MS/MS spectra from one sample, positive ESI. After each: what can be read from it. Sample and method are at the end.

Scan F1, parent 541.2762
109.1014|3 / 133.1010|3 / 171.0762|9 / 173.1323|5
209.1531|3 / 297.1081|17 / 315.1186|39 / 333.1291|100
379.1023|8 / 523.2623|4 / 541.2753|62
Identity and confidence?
Tentative composition C26H41N2O10+. Another ion of the same compound would help confirm this. Retention 1.9 min.

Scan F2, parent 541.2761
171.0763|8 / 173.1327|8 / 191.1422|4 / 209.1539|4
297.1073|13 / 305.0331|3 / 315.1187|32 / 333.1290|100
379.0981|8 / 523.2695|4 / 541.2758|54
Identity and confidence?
Tentative composition C26H41N2O10+. Another ion of the same compound would help confirm this. Retention 2.0 min.

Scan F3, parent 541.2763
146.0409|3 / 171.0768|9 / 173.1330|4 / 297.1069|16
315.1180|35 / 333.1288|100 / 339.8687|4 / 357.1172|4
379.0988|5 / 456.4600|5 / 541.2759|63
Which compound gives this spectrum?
Tentative composition C26H41N2O10+. Another ion of the same compound would help confirm this. Retention 2.0 min.

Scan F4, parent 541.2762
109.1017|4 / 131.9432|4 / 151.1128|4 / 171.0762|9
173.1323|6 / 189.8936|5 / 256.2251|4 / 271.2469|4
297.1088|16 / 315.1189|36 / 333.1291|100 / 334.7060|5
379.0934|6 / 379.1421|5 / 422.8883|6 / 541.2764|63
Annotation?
Tentative composition C26H41N2O10+. Another ion of the same compound would help confirm this. Retention 2.0 min.

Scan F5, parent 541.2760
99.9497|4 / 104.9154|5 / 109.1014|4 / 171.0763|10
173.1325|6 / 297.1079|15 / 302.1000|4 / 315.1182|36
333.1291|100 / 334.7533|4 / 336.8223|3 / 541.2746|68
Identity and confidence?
By mass alone: 173.1325 C13H17+, 171.0763 C7H11N2O3+. Candidate ion formulas, none certain: C26H41N2O10+ (score 0.27, explains 69%). Retention 2.0 min.

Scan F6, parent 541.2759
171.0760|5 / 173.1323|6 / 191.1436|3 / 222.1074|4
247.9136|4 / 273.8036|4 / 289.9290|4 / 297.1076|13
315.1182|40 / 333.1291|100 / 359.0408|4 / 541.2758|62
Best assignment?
Tentative composition C26H41N2O10+. Another ion of the same compound would help confirm this. Retention 2.0 min.

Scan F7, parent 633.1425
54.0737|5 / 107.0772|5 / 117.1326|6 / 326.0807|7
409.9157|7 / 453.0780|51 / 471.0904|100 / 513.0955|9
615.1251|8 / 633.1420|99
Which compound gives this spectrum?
Mass differences fit C6H10O5 to 471.0904, C6H12O6 to 453.0780. [M+Na]+ of C27H30O16; a weak lead is Lutonarin, O=c1cc(-c2ccc(O)c(O)c2)oc2cc(OC3OC(CO)C(O)C(O)C3O)c(C3OC(CO)C(O)C(O)C3O)c(O)c12 or something close to it. Likely class: Flavonoids. Retention 2.1 min.
Ranked candidates for C27H30O16 [M+Na]+: Lutonarin, O=c1cc(-c2ccc(O)c(O)c2)oc2cc(OC3OC(CO)C(O)C(O)C3O)c(C3OC(CO)C(O)C(O)C3O)c(O)c12: 0.19 | Meloside L, O=c1cc(-c2ccc(O)c(O)c2)oc2cc(O)c(C3OC(CO)C(O)C(O)C3OC3OC(CO)C(O)C(O)C3O)c(O)c12: 0.06 | 2''-O-Galactopyranosylorientin, O=c1cc(-c2ccc(O)c(O)c2)oc2c(C3OC(CO)C(O)C(O)C3OC3OC(CO)C(O)C(O)C3O)c(O)cc(O)c12: 0.04 | something else: 0.71

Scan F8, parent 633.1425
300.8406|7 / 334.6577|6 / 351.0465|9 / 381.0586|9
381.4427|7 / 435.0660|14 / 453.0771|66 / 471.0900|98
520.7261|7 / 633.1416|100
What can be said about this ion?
Mass differences fit C6H10O5 to 471.0900. [M+Na]+ of C27H30O16; a weak lead is O=c1cc(-c2ccc(O)c(OC3OC(CO)C(O)C(O)C3O)c2)oc2cc(O)c(C3OC(CO)C(O)C(O)C3O)c(O)c12 or something close to it. Another ion of the same compound would help confirm this. Retention 2.1 min.

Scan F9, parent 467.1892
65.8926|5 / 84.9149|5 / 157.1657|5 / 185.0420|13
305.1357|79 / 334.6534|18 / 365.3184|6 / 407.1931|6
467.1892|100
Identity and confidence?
Mass differences fit C6H10O5 to 305.1357. Ion C21H32NaO10+, likely [M+Na]+ of C21H32O10; structure open. Retention 3.3 min.
Ranked candidates for C21H32O10 [M+Na]+: CC(C=CC1(C)OCC2CC(O)CC1(C)O2)=CC(=O)OC1OC(CO)C(O)C(O)C1O: 0.42 | CC(C=CC1(O)C2(C)COC1(C)CC(O)C2)=CC(=O)OC1OC(CO)C(O)C(O)C1O: 0.03 | something else: 0.55

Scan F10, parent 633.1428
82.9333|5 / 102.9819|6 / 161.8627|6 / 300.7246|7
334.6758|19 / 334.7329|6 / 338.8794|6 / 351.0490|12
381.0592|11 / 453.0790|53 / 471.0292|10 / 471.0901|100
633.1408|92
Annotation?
Mass differences fit C6H10O5 to 471.0901, C6H12O6 to 453.0790. [M+Na]+ of C27H30O16; a weak lead is Lutonarin, O=c1cc(-c2ccc(O)c(O)c2)oc2cc(OC3OC(CO)C(O)C(O)C3O)c(C3OC(CO)C(O)C(O)C3O)c(O)c12 or something close to it. Likely class: Flavonoids. Retention 3.3 min.
Ranked candidates for C27H30O16 [M+Na]+: Lutonarin, O=c1cc(-c2ccc(O)c(O)c2)oc2cc(OC3OC(CO)C(O)C(O)C3O)c(C3OC(CO)C(O)C(O)C3O)c(O)c12: 0.19 | Meloside L, O=c1cc(-c2ccc(O)c(O)c2)oc2cc(O)c(C3OC(CO)C(O)C(O)C3OC3OC(CO)C(O)C(O)C3O)c(O)c12: 0.06 | 2''-O-Galactopyranosylorientin, O=c1cc(-c2ccc(O)c(O)c2)oc2c(C3OC(CO)C(O)C(O)C3OC3OC(CO)C(O)C(O)C3O)c(O)cc(O)c12: 0.04 | something else: 0.71

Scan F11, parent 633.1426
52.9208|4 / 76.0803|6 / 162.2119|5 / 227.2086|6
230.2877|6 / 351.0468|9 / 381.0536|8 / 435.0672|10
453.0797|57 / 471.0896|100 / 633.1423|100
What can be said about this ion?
Mass differences fit C6H10O5 to 471.0896, C6H12O6 to 453.0797. [M+Na]+ of C27H30O16; a weak lead is Lutonarin, O=c1cc(-c2ccc(O)c(O)c2)oc2cc(OC3OC(CO)C(O)C(O)C3O)c(C3OC(CO)C(O)C(O)C3O)c(O)c12 or something close to it. Likely class: Flavonoids. Retention 3.3 min.
Ranked candidates for C27H30O16 [M+Na]+: Lutonarin, O=c1cc(-c2ccc(O)c(O)c2)oc2cc(OC3OC(CO)C(O)C(O)C3O)c(C3OC(CO)C(O)C(O)C3O)c(O)c12: 0.20 | Meloside L, O=c1cc(-c2ccc(O)c(O)c2)oc2cc(O)c(C3OC(CO)C(O)C(O)C3OC3OC(CO)C(O)C(O)C3O)c(O)c12: 0.06 | 2''-O-Galactopyranosylorientin, O=c1cc(-c2ccc(O)c(O)c2)oc2c(C3OC(CO)C(O)C(O)C3OC3OC(CO)C(O)C(O)C3O)c(O)cc(O)c12: 0.04 | something else: 0.70

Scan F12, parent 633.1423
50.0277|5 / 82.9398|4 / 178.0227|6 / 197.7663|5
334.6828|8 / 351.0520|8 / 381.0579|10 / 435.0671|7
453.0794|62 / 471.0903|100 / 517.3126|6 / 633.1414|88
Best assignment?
Mass differences fit C6H10O5 to 471.0903, C6H12O6 to 453.0794. [M+Na]+ of C27H30O16; a weak lead is Lutonarin, O=c1cc(-c2ccc(O)c(O)c2)oc2cc(OC3OC(CO)C(O)C(O)C3O)c(C3OC(CO)C(O)C(O)C3O)c(O)c12 or something close to it. Likely class: Flavonoids. Retention 3.3 min.
Ranked candidates for C27H30O16 [M+Na]+: Lutonarin, O=c1cc(-c2ccc(O)c(O)c2)oc2cc(OC3OC(CO)C(O)C(O)C3O)c(C3OC(CO)C(O)C(O)C3O)c(O)c12: 0.20 | Meloside L, O=c1cc(-c2ccc(O)c(O)c2)oc2cc(O)c(C3OC(CO)C(O)C(O)C3OC3OC(CO)C(O)C(O)C3O)c(O)c12: 0.06 | 2''-O-Galactopyranosylorientin, O=c1cc(-c2ccc(O)c(O)c2)oc2c(C3OC(CO)C(O)C(O)C3OC3OC(CO)C(O)C(O)C3O)c(O)cc(O)c12: 0.04 | something else: 0.70

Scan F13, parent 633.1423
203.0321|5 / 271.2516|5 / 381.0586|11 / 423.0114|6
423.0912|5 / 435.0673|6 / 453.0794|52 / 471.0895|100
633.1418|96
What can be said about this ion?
Mass differences fit C6H10O5 to 471.0895, C6H12O6 to 453.0794. [M+Na]+ of C27H30O16; a weak lead is Lutonarin, O=c1cc(-c2ccc(O)c(O)c2)oc2cc(OC3OC(CO)C(O)C(O)C3O)c(C3OC(CO)C(O)C(O)C3O)c(O)c12 or something close to it. Likely class: Flavonoids. Retention 3.3 min.
Ranked candidates for C27H30O16 [M+Na]+: Lutonarin, O=c1cc(-c2ccc(O)c(O)c2)oc2cc(OC3OC(CO)C(O)C(O)C3O)c(C3OC(CO)C(O)C(O)C3O)c(O)c12: 0.19 | Meloside L, O=c1cc(-c2ccc(O)c(O)c2)oc2cc(O)c(C3OC(CO)C(O)C(O)C3OC3OC(CO)C(O)C(O)C3O)c(O)c12: 0.06 | 2''-O-Galactopyranosylorientin, O=c1cc(-c2ccc(O)c(O)c2)oc2c(C3OC(CO)C(O)C(O)C3OC3OC(CO)C(O)C(O)C3O)c(O)cc(O)c12: 0.04 | something else: 0.71

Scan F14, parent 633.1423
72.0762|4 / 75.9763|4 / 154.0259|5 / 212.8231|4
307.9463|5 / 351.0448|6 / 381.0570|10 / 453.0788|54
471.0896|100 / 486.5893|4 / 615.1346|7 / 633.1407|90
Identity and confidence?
Mass differences fit C6H10O5 to 471.0896, C6H12O6 to 453.0788. [M+Na]+ of C27H30O16; a weak lead is Lutonarin, O=c1cc(-c2ccc(O)c(O)c2)oc2cc(OC3OC(CO)C(O)C(O)C3O)c(C3OC(CO)C(O)C(O)C3O)c(O)c12 or something close to it. Likely class: Flavonoids. Retention 3.4 min.
Ranked candidates for C27H30O16 [M+Na]+: Lutonarin, O=c1cc(-c2ccc(O)c(O)c2)oc2cc(OC3OC(CO)C(O)C(O)C3O)c(C3OC(CO)C(O)C(O)C3O)c(O)c12: 0.19 | Meloside L, O=c1cc(-c2ccc(O)c(O)c2)oc2cc(O)c(C3OC(CO)C(O)C(O)C3OC3OC(CO)C(O)C(O)C3O)c(O)c12: 0.06 | 2''-O-Galactopyranosylorientin, O=c1cc(-c2ccc(O)c(O)c2)oc2c(C3OC(CO)C(O)C(O)C3OC3OC(CO)C(O)C(O)C3O)c(O)cc(O)c12: 0.04 | something else: 0.71

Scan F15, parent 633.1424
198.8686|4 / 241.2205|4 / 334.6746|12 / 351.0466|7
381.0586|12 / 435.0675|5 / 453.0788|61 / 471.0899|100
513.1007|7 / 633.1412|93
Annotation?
Mass differences fit C6H10O5 to 471.0899, C6H12O6 to 453.0788. [M+Na]+ of C27H30O16; a weak lead is Lutonarin, O=c1cc(-c2ccc(O)c(O)c2)oc2cc(OC3OC(CO)C(O)C(O)C3O)c(C3OC(CO)C(O)C(O)C3O)c(O)c12 or something close to it. Likely class: Flavonoids. Retention 3.4 min.
Ranked candidates for C27H30O16 [M+Na]+: Lutonarin, O=c1cc(-c2ccc(O)c(O)c2)oc2cc(OC3OC(CO)C(O)C(O)C3O)c(C3OC(CO)C(O)C(O)C3O)c(O)c12: 0.20 | Meloside L, O=c1cc(-c2ccc(O)c(O)c2)oc2cc(O)c(C3OC(CO)C(O)C(O)C3OC3OC(CO)C(O)C(O)C3O)c(O)c12: 0.06 | 2''-O-Galactopyranosylorientin, O=c1cc(-c2ccc(O)c(O)c2)oc2c(C3OC(CO)C(O)C(O)C3OC3OC(CO)C(O)C(O)C3O)c(O)cc(O)c12: 0.04 | something else: 0.70

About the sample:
Sample origin: Saccharum officinarum
Instrument: Orbitrap Fusion
Setting: botanical garden, adult live plants
Material: leaf
Project: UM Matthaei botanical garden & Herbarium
Keywords: Plant peptides
Accession: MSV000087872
